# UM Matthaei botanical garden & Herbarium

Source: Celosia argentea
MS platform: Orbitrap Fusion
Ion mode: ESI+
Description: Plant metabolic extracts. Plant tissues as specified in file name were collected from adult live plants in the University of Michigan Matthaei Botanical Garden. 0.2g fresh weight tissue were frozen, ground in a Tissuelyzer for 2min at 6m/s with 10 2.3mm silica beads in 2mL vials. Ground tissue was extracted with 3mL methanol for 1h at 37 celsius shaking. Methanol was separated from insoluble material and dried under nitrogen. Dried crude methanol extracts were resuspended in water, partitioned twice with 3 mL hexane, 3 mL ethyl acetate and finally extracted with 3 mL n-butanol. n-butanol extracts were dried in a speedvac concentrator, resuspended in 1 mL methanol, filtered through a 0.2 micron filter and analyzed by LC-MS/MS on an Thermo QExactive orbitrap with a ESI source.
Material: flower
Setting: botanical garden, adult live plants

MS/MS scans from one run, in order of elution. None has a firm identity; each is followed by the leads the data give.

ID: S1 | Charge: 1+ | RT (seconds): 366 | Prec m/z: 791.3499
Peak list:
150.0914 : 4045 "C9H12NO+"
166.0863 : 4509 "C9H12NO2+"
204.0655 : 2230 "C11H10NO3+"
257.1290 : 1230 "C15H17N2O2+"
309.1234 : 4446 "C18H17N2O3+"
311.1380 : 2006
325.1187 : 2312 "C18H17N2O4+"
327.1344 : 1141 "C18H19N2O4+"
337.1183 : 10000 "C19H17N2O4+"
433.1972 : 1583 "C22H29N2O7+"
434.2092 : 2042
451.2081 : 1238 "C22H31N2O8+"
460.1857 : 2155 "C26H26N3O5+"
474.2023 : 8677 "C27H28N3O5+"
597.2716 : 3269
610.2395 : 1401 "C31H36N3O10+"
622.2407 : 2076 "C32H36N3O10+"
759.3204 : 4543
Call: Tentative composition C41H51N4O12+. Class: Tetrapyrroles and derivatives.

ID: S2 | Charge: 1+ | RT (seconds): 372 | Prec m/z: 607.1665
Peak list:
57.9063 : 249
85.0289 : 831 "C4H5O2+"
97.0288 : 553 "C5H5O2+"
103.0394 : 681 "C4H7O3+"
127.0390 : 1621 "C6H7O3+"
145.0495 : 930 "C6H9O4+"
187.0599 : 321
301.0707 : 10000 "C16H13O6+"
334.9714 : 1030
356.0621 : 269
425.4863 : 270
Call: Tentatively Oxytroflavoside D, COc1cc(O)c2c(=O)c(OC3OC(COC(=O)CC(C)(O)CC(=O)O)C(O)C(O)C3O)c(-c3ccc(O)cc3)oc2c1 or a related isomer (C28H30O15, [M+H]+).

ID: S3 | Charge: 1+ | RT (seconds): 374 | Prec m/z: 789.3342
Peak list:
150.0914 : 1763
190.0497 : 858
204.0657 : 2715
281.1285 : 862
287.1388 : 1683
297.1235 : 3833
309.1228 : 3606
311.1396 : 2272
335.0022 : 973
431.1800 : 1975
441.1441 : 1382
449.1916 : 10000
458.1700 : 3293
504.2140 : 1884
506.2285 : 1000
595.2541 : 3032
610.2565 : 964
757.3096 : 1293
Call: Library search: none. No confident formula. Losses from the precursor: CH4O to 757.3096. Low-mass fragments fit 150.0914 C9H12NO+.

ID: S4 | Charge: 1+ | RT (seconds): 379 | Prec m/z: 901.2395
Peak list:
69.0341 : 231
83.0497 : 466 "C5H7O+"
85.0289 : 320
109.0285 : 342
111.0443 : 454 "C6H7O2+"
127.0394 : 482 "C6H7O3+"
137.0598 : 245
145.0284 : 425 "C9H5O2+"
145.0496 : 191
159.0286 : 170
163.0748 : 128
177.0546 : 8291 "C10H9O3+"
217.0859 : 129
231.0509 : 144
243.1016 : 343
287.0897 : 360
323.1123 : 2610 "C16H19O7+"
331.0811 : 10000 "C17H15O7+"
Call: Tentative composition C42H45O22+.

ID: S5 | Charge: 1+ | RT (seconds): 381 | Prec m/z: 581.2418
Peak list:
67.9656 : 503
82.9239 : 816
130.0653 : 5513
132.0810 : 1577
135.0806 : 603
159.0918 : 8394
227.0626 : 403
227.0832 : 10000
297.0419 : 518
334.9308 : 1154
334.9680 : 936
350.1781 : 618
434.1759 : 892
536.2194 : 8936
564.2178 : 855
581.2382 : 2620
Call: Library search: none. No confident formula. Losses from the precursor: CH3NO to 536.2194. Low-mass fragments fit 159.0918 C10H11N2+, 135.0806 C9H11O+, 132.0810 C9H10N+, 130.0653 C9H8N+.

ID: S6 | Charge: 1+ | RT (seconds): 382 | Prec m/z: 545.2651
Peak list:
60.9006 : 426
61.0711 : 468
130.0653 : 4417 "C9H8N+"
132.0808 : 948 "C9H10N+"
132.0903 : 460
148.8981 : 469
159.0918 : 7861 "C10H11N2+"
170.0606 : 448 "C11H8NO+"
173.0956 : 452 "C12H13O+"
188.0704 : 489 "C11H10NO2+"
191.1066 : 8057 "C12H15O2+"
229.8568 : 445
334.8833 : 1527
398.2003 : 619
407.8477 : 536
500.2433 : 10000 "C31H34NO5+"
528.2365 : 858
545.2666 : 2477 "precursor"
Call: Tentative composition C32H37N2O6+.

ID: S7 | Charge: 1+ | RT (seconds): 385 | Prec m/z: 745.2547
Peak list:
69.0342 : 804 "C4H5O+"
73.0291 : 1072 "C3H5O2+"
85.0288 : 649 "C4H5O2+"
97.0289 : 4272 "C5H5O2+"
111.0444 : 1311 "C6H7O2+"
115.0393 : 7417 "C5H7O3+"
129.0548 : 732 "C6H9O3+"
147.0441 : 10000 "C9H7O2+"
157.0500 : 950 "C7H9O4+"
165.0549 : 619 "C9H9O3+"
175.0599 : 4973 "C7H11O5+"
207.0649 : 645 "C11H11O4+"
225.0774 : 645
293.1022 : 1202 "C15H17O6+"
334.9302 : 1198
334.9674 : 1681
549.6616 : 647
694.6387 : 673
Call: Tentative composition C33H45O19+.

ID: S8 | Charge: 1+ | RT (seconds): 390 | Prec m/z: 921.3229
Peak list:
71.0496 : 432 "C4H7O+"
83.0495 : 694 "C5H7O+"
85.0288 : 1125 "C4H5O2+"
97.0288 : 1416 "C5H5O2+"
109.0644 : 451 "C7H9O+"
111.0444 : 1606 "C6H7O2+"
115.0390 : 1871 "C5H7O3+"
129.0552 : 828 "C6H9O3+"
175.0598 : 2257 "C7H11O5+"
177.0545 : 10000 "C10H9O3+"
276.0304 : 468
323.1107 : 906
334.9312 : 659
334.9646 : 872
372.9313 : 498
385.0422 : 446
469.1831 : 516
Call: Tentative composition C40H57O24+.

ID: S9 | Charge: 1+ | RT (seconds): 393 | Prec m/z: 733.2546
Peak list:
57.0343 : 660 "C3H5O+"
61.0292 : 367
69.0340 : 839 "C4H5O+"
73.0290 : 3159 "C3H5O2+"
83.0496 : 590 "C5H7O+"
85.0290 : 1659 "C4H5O2+"
97.0288 : 2903 "C5H5O2+"
111.0443 : 1010 "C6H7O2+"
115.0392 : 3613 "C5H7O3+"
129.0547 : 748 "C6H9O3+"
133.0497 : 981 "C5H9O4+"
145.0283 : 435 "C9H5O2+"
147.0652 : 314
149.0445 : 471 "C5H9O5+"
177.0546 : 10000 "C10H9O3+"
211.0596 : 488 "C10H11O5+"
225.0752 : 479 "C11H13O5+"
323.1129 : 414 "C16H19O7+"
Call: Tentative composition C32H45O19+.

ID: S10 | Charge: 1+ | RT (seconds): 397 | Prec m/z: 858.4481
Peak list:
85.0287 : 706 "C4H5O2+"
127.0392 : 942 "C6H7O3+"
141.0183 : 850 "C6H5O4+"
145.0492 : 999 "C6H9O4+"
177.1638 : 828 "C13H21+"
187.1481 : 1185 "C14H19+"
189.1633 : 737 "C14H21+"
203.1802 : 1104 "C15H23+"
205.1596 : 757 "C14H21O+"
393.3141 : 2098 "C28H41O+"
395.3308 : 755 "C28H43O+"
411.3239 : 1099
413.3438 : 784
421.3103 : 1497 "C29H41O2+"
439.3205 : 2183 "C29H43O3+"
457.3315 : 10000 "C29H45O4+"
535.8413 : 710
611.5696 : 691
Call: Tentatively CC1(C)CCC2(C(=O)OC3OC(CO)C(O)C(O)C3O)CCC3(C)C(=CCC4C5(C)CC(O)C(OC6OC(C(=O)O)C(O)C(O)C6O)C(C)(C(=O)O)C5CCC43C)C2C1 or a related isomer (C42H64O17, [M+NH4]+).

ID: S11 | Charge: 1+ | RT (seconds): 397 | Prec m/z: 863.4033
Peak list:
81.0041 : 605
82.9189 : 642
111.9805 : 620
153.1252 : 590 "C8H18NaO+"
154.8012 : 750
171.8070 : 612
203.0527 : 4189 "C6H12NaO6+"
261.1948 : 690
334.9183 : 715
334.9536 : 1490
334.9880 : 1214 "C10H7O13+"
361.0743 : 10000 "C12H18NaO11+"
548.4813 : 872
851.2510 : 898
863.4037 : 3362 "precursor"
Call: Tentative composition C42H64NaO17+.

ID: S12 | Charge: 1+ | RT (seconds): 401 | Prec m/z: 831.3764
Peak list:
173.0423 : 2930 "C5H10NaO5+"
315.1303 : 405
331.0638 : 8354 "C11H16NaO10+"
334.9343 : 635
334.9728 : 935 "C6H7O16+"
523.3027 : 1626 "C30H44NaO6+"
566.7673 : 450
628.4638 : 409
746.3496 : 618
831.3780 : 10000 "precursor"
Call: Tentative composition C41H60NaO16+.

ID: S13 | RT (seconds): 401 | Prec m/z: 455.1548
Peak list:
95.0859 : 568 "C7H11+"
137.0596 : 478 "C8H9O2+"
151.0752 : 518 "C9H11O2+"
163.1479 : 471 "C12H19+"
175.1483 : 499 "C13H19+"
177.0546 : 10000 "C10H9O3+"
177.1634 : 701 "C13H21+"
187.1483 : 1111 "C14H19+"
189.1279 : 449 "C13H17O+"
189.1638 : 1042 "C14H21+"
191.1793 : 1135 "C14H23+"
201.1633 : 496 "C15H21+"
203.1794 : 1786 "C15H23+"
205.1227 : 551 "C13H17O2+"
219.1380 : 1302 "C14H19O2+"
391.2997 : 856
409.3090 : 2830
437.3036 : 522
Call: Tentative composition C21H27O11+.

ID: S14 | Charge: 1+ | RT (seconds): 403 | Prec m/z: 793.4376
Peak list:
85.0289 : 1940 "C4H5O2+"
177.1633 : 1931 "C13H21+"
187.1481 : 3164 "C14H19+"
189.1637 : 2256 "C14H21+"
199.1481 : 1198 "C15H19+"
201.1637 : 4443 "C15H21+"
203.1796 : 1198 "C15H23+"
213.1641 : 1202 "C16H21+"
219.1744 : 3191 "C15H23O+"
235.1693 : 1509 "C15H23O2+"
247.1691 : 2340 "C16H23O2+"
261.1849 : 1729 "C17H25O2+"
327.2306 : 1566
389.3187 : 1326
407.3308 : 5713 "C29H43O+"
435.3258 : 7212 "C30H43O2+"
453.3361 : 9771 "C30H45O3+"
471.3467 : 10000 "C30H47O4+"
Call: Likely formula C42H64O14 ([M+H]+, ion C42H65O14+). Class: Prenol lipids.

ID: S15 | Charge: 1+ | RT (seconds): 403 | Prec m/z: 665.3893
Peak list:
161.1331 : 2152 "C12H17+"
177.1638 : 2734 "C13H21+"
187.1483 : 5532 "C14H19+"
189.1639 : 4824 "C14H21+"
201.1636 : 9707 "C15H21+"
203.1795 : 2622 "C15H23+"
213.1637 : 2277 "C16H21+"
215.1795 : 2134 "C16H23+"
219.1743 : 5850 "C15H23O+"
235.1696 : 2319 "C15H23O2+"
247.1685 : 3435 "C16H23O2+"
261.1844 : 2369 "C17H25O2+"
327.2311 : 2903 "C22H31O2+"
389.3210 : 2610 "C29H41+"
407.3307 : 8716 "C29H43O+"
435.3259 : 8853 "C30H43O2+"
453.3364 : 10000 "C30H45O3+"
471.3467 : 5386 "C30H47O4+"
Call: Tentatively CC1(C)CCC2(C(=O)O)CCC3(C)C(=CCC4C5(C)CC(O)C(OC6OC(C(=O)O)C(O)C(O)C6O)C(C)(CO)C5CCC43C)C2C1 or a related isomer (C36H56O11, [M+H]+).
